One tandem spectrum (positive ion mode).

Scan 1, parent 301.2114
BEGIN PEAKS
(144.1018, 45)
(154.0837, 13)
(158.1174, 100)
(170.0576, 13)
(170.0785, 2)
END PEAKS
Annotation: By mass alone: 158.1174 C8H16NO2+, 144.1018 C7H14NO2+. Tentative formulas, best first: C15H29N2O4+ (score 0.26, explains 76%). tR 0.3 min.

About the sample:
Source given for the study: environmental samples
MS platform: Q Exactive
Sample: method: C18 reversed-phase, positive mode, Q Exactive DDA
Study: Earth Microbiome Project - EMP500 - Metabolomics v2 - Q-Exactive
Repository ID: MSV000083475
